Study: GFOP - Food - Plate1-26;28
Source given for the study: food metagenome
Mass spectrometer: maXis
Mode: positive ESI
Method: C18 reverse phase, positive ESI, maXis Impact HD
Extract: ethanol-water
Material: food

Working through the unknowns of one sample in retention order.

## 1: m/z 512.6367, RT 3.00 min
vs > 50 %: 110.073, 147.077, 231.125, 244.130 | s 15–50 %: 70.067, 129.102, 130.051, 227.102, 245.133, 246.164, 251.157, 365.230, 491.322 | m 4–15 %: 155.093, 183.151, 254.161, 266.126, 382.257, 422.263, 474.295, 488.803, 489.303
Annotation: Low-mass fragments fit 130.051 C5H8NO3+. No formula scored well. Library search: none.

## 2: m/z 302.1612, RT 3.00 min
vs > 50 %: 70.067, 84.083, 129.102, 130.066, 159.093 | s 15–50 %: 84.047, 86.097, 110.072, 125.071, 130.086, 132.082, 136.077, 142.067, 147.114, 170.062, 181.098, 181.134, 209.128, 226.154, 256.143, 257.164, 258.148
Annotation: Low-mass fragments fit 136.077 C8H10NO+, 86.097 C5H12N+. Often a marker: 136.077 (tyrosine immonium), 86.097 (leucine or isoleucine immonium); isomers are possible. No formula scored well. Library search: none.

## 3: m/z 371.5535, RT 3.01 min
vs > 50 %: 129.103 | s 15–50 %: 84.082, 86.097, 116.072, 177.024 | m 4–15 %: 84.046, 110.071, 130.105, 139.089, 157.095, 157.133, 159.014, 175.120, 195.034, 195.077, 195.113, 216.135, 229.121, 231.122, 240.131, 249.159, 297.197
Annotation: Low-mass fragments fit 116.072 C5H10NO2+, 110.071 C5H8N3+, 86.097 C5H12N+, 84.082 C5H10N+. Often a marker: 86.097 (leucine or isoleucine immonium), 84.082 (lysine or pipecolate immonium); isomers are possible. No formula scored well. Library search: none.

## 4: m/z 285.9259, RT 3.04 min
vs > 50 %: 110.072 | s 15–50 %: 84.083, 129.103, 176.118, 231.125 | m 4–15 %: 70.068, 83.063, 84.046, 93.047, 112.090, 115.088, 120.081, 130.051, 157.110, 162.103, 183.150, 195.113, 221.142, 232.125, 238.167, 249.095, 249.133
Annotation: Low-mass fragments fit 84.046 C4H6NO+. No formula scored well. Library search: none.

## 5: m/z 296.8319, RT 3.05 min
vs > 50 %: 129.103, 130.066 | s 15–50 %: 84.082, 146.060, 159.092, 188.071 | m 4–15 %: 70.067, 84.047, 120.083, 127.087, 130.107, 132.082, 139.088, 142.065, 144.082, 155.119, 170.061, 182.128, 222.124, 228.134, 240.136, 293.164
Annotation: No formula scored well. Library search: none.

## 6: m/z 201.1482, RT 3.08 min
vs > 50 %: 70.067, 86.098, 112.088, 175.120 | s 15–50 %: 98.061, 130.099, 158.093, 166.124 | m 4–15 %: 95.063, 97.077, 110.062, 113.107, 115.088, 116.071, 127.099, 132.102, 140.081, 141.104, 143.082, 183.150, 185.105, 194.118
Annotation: No formula scored well. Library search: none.

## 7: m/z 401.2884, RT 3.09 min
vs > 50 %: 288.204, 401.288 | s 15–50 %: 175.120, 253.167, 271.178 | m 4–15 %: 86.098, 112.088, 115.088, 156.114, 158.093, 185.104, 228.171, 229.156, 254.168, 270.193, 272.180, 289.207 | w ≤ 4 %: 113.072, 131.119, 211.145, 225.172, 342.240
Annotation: Likely leucylisoleucylarginine, CCC(C)C(NC(=O)C(N)CC(C)C)C(=O)NC(CCCN=C(N)N)C(=O)O or a close isomer (C18H36N6O4, [M+H]+).
Peak formulas, by exact mass: 112.088: C5H10N3+ | 115.088: C5H11N2O+ | 156.114: C7H14N3O+ | 158.093: C6H12N3O2+ | 175.120: C6H15N4O2+ | 185.104: C7H13N4O2+ | 228.171: C11H22N3O2+ (C7H15N3O2 lost) | 229.156: C11H21N2O3+ (C7H16N4O lost) | 253.167: C12H21N4O2+ (C6H16N2O2 lost) | 270.193: C12H24N5O2+ (C6H13NO2 lost) | 271.178: C12H23N4O3+ (C6H14N2O lost) | 288.204: C12H26N5O3+ (C6H11NO lost) | 401.288: C18H37N6O4+ (precursor)

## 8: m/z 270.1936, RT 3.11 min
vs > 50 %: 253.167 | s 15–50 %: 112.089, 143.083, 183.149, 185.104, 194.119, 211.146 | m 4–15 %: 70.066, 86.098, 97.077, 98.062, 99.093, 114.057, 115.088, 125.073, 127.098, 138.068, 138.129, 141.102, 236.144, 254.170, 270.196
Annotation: Best ion formula, uncertain: C12H24N5O2+.
Peak formulas, by exact mass: 70.066: C4H8N+ | 86.098: C5H12N+ (C7H12N4O2 lost) | 97.077: C5H9N2+ (C7H15N3O2 lost) | 98.062: C5H8NO+ (C7H16N4O lost) | 99.093: C5H11N2+ (C7H13N3O2 lost) | 115.088: C5H11N2O+ (C7H13N3O lost) | 127.098: C5H11N4+ (C7H13NO2 lost) | 138.129: C9H16N+ (C3H8N4O2 lost) | 141.102: C7H13N2O+ (C5H11N3O lost) | 143.083: C6H11N2O2+ (C6H13N3 lost) | 183.149: C10H19N2O+ (C2H5N3O lost) | 185.104: C7H13N4O2+ (C5H11N lost) | 211.146: C11H19N2O2+ (CH5N3 lost) | 253.167: C12H21N4O2+ (NH3 lost) | 270.196: C12H24N5O2+ (precursor)

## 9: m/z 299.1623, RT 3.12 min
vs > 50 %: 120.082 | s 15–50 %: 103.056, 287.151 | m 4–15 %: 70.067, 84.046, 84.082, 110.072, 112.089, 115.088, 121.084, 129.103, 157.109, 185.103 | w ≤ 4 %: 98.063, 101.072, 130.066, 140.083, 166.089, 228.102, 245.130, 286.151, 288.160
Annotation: Low-mass fragments fit 157.109 C6H13N4O+, 120.082 C8H10N+, 115.088 C5H11N2O+, 103.056 C8H7+. Often a marker: 120.082 (phenylalanine immonium); isomers are possible. No formula scored well. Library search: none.

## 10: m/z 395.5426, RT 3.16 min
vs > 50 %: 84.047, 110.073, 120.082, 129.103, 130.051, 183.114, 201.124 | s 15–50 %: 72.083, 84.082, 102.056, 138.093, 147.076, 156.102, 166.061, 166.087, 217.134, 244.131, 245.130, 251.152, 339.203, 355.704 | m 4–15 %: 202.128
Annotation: Low-mass fragments fit 147.076 C5H11N2O3+, 138.093 C8H12NO+, 130.051 C5H8NO3+, 120.082 C8H10N+, 102.056 C4H8NO2+, 84.082 C5H10N+. Often a marker: 120.082 (phenylalanine immonium), 84.082 (lysine or pipecolate immonium); isomers are possible. No formula scored well. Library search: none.

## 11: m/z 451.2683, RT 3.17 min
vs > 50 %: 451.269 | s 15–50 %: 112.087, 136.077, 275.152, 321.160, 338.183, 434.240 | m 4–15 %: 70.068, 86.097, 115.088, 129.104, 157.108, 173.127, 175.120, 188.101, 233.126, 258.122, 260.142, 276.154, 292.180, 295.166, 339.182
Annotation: Tentatively Arg-Tyr-Ile, CCC(C)C(NC(=O)C(Cc1ccc(O)cc1)NC(=O)C(N)CCCN=C(N)N)C(=O)O or a related isomer (C21H34N6O5, [M+H]+).
Peak formulas, by exact mass: 86.097: C5H12N+ | 112.087: C5H10N3+ | 136.077: C8H10NO+ | 157.108: C6H13N4O+ | 175.120: C6H15N4O2+ | 233.126: C8H17N4O4+ | 275.152: C14H19N4O2+ (C7H16N2O3 lost) | 295.166: C15H23N2O4+ (C6H12N4O lost) | 338.183: C15H24N5O4+ (C6H11NO lost) | 339.182: C19H23N4O2+ (C2H12N2O3 lost) | 434.240: C21H32N5O5+ (NH3 lost) | 451.269: C21H35N6O5+ (precursor)

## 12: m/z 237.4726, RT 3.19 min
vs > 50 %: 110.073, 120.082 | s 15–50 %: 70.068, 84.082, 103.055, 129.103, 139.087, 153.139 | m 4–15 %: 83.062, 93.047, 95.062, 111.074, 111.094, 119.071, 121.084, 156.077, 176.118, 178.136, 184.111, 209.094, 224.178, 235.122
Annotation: No formula scored well. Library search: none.

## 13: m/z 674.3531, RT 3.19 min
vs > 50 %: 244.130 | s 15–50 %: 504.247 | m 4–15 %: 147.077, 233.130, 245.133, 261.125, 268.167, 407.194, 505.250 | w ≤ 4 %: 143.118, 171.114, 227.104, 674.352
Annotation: Tentatively CC(N)C(=O)NC(C(=O)N1CCCC1C(=O)NC(Cc1ccc(O)cc1)C(=O)N1CCCC1C(=O)NC(CCC(N)=O)C(=O)O)C(C)C or a related isomer (C32H47N7O9, [M+H]+).
Peak formulas, by exact mass: 147.077: C5H11N2O3+ | 233.130: C13H17N2O2+ | 261.125: C14H17N2O3+ | 268.167: C13H22N3O3+ | 407.194: C19H27N4O6+ | 504.247: C24H34N5O7+ (C8H14N2O2 lost) | 674.352: C32H48N7O9+ (precursor)
Candidates for C32H47N7O9 [M+H]+, with the chance of each: CC(N)C(=O)NC(C(=O)N1CCCC1C(=O)NC(Cc1ccc(O)cc1)C(=O)N1CCCC1C(=O)NC(CCC(N)=O)C(=O)O)C(C)C: 51% | something else: 49%

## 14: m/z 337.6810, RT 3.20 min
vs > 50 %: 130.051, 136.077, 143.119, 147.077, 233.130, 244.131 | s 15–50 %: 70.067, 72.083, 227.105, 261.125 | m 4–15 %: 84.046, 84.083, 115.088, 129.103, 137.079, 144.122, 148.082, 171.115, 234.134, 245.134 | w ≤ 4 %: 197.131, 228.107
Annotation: Low-mass fragments fit 136.077 C8H10NO+, 130.051 C5H8NO3+, 115.088 C5H11N2O+. Often a marker: 136.077 (tyrosine immonium); isomers are possible. No formula scored well. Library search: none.

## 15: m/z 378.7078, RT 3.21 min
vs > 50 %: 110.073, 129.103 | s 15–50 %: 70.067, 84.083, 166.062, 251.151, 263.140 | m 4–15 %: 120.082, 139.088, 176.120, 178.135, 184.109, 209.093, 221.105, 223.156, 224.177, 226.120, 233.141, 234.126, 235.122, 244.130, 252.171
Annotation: Low-mass fragments fit 139.088 C7H11N2O+, 120.082 C8H10N+. No formula scored well. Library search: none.

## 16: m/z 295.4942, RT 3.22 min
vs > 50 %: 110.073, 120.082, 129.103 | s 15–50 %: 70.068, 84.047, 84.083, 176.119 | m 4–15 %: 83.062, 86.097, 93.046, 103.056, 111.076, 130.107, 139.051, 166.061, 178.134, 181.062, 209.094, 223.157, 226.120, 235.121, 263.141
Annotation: Low-mass fragments fit 86.097 C5H12N+, 83.062 C4H7N2+. No formula scored well. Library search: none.

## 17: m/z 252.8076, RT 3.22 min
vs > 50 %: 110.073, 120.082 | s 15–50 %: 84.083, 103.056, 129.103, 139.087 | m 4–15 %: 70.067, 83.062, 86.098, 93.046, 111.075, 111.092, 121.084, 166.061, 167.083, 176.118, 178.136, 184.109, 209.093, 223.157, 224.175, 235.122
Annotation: No formula scored well. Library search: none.

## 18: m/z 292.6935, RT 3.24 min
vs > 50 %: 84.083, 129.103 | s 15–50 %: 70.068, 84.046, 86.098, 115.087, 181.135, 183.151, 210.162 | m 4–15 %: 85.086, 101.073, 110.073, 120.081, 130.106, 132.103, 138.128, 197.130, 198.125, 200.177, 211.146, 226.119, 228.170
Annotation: No formula scored well. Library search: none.

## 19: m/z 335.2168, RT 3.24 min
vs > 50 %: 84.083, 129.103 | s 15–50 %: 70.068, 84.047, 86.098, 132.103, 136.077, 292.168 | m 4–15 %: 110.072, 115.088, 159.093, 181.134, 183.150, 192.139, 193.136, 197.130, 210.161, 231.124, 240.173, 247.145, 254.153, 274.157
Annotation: Low-mass fragments fit 136.077 C8H10NO+, 132.103 C6H14NO2+, 115.088 C5H11N2O+. Often a marker: 136.077 (tyrosine immonium); isomers are possible. No formula scored well. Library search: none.

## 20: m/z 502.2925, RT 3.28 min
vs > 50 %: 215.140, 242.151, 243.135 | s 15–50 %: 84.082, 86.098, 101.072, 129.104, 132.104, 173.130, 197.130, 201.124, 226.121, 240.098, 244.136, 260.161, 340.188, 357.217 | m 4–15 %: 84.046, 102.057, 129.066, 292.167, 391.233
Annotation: Low-mass fragments fit 129.066 C5H9N2O2+, 101.072 C4H9N2O+, 86.098 C5H12N+. Often a marker: 86.098 (leucine or isoleucine immonium); isomers are possible. No formula scored well. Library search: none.

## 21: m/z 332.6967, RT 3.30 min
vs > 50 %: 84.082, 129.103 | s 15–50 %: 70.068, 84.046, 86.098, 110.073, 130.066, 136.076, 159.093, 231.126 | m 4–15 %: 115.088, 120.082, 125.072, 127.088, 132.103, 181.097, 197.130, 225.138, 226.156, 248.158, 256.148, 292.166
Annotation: Low-mass fragments fit 132.103 C6H14NO2+, 130.066 C9H8N+, 127.088 C6H11N2O+, 125.072 C6H9N2O+, 120.082 C8H10N+, 115.088 C5H11N2O+. Often a marker: 130.066 (indole methylene); isomers are possible. No formula scored well. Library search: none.

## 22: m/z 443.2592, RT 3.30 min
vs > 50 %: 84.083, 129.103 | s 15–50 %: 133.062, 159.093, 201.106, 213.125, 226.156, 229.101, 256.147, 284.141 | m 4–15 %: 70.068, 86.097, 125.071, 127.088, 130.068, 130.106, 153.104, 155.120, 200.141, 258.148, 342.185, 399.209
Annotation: Low-mass fragments fit 155.120 C8H15N2O+, 153.104 C8H13N2O+, 86.097 C5H12N+. No formula scored well. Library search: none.
